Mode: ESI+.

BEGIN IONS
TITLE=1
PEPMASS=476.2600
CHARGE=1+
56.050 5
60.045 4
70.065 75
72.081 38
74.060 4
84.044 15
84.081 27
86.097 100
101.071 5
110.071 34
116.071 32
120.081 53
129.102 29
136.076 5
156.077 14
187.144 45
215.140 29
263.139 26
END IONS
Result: Small ions: 156.077 C6H10N3O2+, 129.102 C6H13N2O+, 120.081 C8H10N+, 116.071 C5H10NO2+, 110.071 C5H8N3+, 86.097 C5H12N+, 84.081 C5H10N+, 84.044 C4H6NO+, 72.081 C4H10N+, 70.065 C4H8N+, 56.050 C3H6N+. Often a marker: 120.081 (phenylalanine immonium), 110.071 (histidine immonium), 86.097 (leucine or isoleucine immonium); isomers are possible. Tentative formulas, best first: C21H38N3O9+ 0.27. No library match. Retention 181 s.

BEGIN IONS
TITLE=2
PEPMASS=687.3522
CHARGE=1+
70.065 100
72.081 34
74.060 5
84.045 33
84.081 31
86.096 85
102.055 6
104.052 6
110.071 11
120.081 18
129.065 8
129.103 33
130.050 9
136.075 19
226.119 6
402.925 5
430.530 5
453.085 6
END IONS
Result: Small ions: 136.075 C8H10NO+, 130.050 C5H8NO3+, 129.103 C6H13N2O+, 129.065 C5H9N2O2+, 120.081 C8H10N+, 110.071 C5H8N3+, 102.055 C4H8NO2+, 86.096 C5H12N+, 84.081 C5H10N+, 84.045 C4H6NO+, 74.060 C3H8NO+, 72.081 C4H10N+, 70.065 C4H8N+. Often a marker: 136.075 (tyrosine immonium), 120.081 (phenylalanine immonium), 86.096 (leucine or isoleucine immonium); isomers are possible. No confident formula. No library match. Retention 183 s.

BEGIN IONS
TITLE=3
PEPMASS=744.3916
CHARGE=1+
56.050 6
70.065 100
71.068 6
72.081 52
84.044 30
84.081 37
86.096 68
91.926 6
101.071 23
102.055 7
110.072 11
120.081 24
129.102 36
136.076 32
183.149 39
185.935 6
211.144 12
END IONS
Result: Small ions: 136.076 C8H10NO+, 129.102 C6H13N2O+, 120.081 C8H10N+, 110.072 C5H8N3+, 102.055 C4H8NO2+, 101.071 C4H9N2O+, 86.096 C5H12N+, 84.081 C5H10N+, 84.044 C4H6NO+, 72.081 C4H10N+, 70.065 C4H8N+, 56.050 C3H6N+. Often a marker: 136.076 (tyrosine immonium), 120.081 (phenylalanine immonium), 86.096 (leucine or isoleucine immonium); isomers are possible. Tentative formulas, best first: C35H58N3O14+ 0.10. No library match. Retention 200 s.

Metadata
Species: Mus musculus
Mass spectrometer: Q Exactive
Extract: methanol-water (1:1)
Method: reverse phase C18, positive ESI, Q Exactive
Project: ABX 3D Mouse Plates 1-16
